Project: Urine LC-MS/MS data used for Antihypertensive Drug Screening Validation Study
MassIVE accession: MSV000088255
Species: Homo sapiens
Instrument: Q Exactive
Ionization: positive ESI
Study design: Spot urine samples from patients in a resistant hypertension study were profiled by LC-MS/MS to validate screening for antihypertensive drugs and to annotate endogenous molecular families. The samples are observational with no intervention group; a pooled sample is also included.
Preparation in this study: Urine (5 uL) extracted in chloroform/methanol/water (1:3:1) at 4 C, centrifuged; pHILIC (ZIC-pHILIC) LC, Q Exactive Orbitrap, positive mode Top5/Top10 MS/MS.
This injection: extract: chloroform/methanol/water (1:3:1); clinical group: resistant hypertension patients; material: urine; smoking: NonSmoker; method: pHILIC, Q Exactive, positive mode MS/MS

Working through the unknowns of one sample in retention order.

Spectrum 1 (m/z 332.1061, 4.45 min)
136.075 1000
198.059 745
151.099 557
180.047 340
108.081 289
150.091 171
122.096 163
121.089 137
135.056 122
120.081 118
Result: Low-mass fragments fit 150.091 C9H12NO+, 136.075 C8H10NO+, 122.096 C8H12N+, 120.081 C8H10N+, 108.081 C7H10N+. Possible markers: 136.075 (tyrosine immonium). No confident formula. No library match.

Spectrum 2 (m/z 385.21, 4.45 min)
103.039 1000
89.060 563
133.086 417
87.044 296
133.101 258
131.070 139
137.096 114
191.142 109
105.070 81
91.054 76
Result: Low-mass fragments fit 137.096 C9H13O+, 133.101 C10H13+, 133.086 C6H13O3+, 131.070 C6H11O3+, 105.070 C8H9+, 103.039 C4H7O3+, 91.054 C7H7+, 89.060 C4H9O2+, 87.044 C4H7O2+. Possible markers: 133.086 (polyethylene glycol unit), 89.060 (polyethylene glycol unit). No confident formula. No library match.

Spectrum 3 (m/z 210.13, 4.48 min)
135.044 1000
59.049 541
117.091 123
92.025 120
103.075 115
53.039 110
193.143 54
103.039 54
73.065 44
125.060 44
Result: Low-mass fragments fit 53.039 C4H5+. No confident formula. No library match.

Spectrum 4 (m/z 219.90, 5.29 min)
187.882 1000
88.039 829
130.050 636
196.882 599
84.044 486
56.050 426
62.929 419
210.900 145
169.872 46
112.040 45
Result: No confident formula. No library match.

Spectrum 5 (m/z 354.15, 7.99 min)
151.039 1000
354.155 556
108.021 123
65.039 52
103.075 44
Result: Low-mass fragments fit 65.039 C5H5+. No confident formula. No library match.

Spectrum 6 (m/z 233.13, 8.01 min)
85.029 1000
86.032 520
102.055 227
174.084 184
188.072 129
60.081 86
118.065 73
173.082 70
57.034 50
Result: Low-mass fragments fit 118.065 C8H8N+, 102.055 C4H8NO2+, 85.029 C4H5O2+, 60.081 C3H10N+. Possible markers: 85.029 (the acylcarnitine marker). No confident formula. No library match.

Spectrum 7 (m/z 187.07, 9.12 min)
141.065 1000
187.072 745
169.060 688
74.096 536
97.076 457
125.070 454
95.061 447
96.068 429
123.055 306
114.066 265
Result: Low-mass fragments fit 97.076 C5H9N2+, 95.061 C5H7N2+. No confident formula. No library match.

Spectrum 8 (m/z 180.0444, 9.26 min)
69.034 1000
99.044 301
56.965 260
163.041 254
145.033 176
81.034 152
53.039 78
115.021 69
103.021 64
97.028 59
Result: Low-mass fragments fit 53.039 C4H5+. No confident formula. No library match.

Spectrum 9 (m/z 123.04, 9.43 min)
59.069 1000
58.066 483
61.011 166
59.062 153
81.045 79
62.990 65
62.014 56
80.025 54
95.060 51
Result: Low-mass fragments fit 80.025 C3H2N3+. No confident formula. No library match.

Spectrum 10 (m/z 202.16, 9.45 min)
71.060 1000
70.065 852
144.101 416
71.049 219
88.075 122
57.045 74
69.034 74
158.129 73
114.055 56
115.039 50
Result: Low-mass fragments fit 70.065 C4H8N+. Possible markers: 70.065 (proline immonium). No confident formula. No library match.

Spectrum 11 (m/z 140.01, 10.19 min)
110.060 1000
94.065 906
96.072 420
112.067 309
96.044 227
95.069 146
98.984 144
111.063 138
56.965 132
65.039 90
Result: No confident formula. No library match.

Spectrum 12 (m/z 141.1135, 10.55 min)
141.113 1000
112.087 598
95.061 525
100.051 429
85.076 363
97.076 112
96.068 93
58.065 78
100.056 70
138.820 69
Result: Low-mass fragments fit 112.087 C5H10N3+, 97.076 C5H9N2+, 95.061 C5H7N2+, 85.076 C4H9N2+, 58.065 C3H8N+. No confident formula. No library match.

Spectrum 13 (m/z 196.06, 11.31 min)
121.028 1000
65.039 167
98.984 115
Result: Low-mass fragments fit 65.039 C5H5+. No confident formula. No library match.

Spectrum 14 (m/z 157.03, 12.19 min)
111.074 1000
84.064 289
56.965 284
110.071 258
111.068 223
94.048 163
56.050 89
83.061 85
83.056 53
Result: Low-mass fragments fit 83.061 C4H7N2+. No confident formula. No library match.

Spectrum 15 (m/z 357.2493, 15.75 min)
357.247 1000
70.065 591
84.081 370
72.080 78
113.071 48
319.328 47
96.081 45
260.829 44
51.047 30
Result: Low-mass fragments fit 113.071 C5H9N2O+, 96.081 C6H10N+, 84.081 C5H10N+, 72.080 C4H10N+, 70.065 C4H8N+. Possible markers: 84.081 (lysine or pipecolate immonium), 70.065 (proline immonium). No confident formula. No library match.

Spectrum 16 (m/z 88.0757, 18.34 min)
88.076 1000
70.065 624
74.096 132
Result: Low-mass fragments fit 70.065 C4H8N+. Possible markers: 70.065 (proline immonium). No confident formula. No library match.
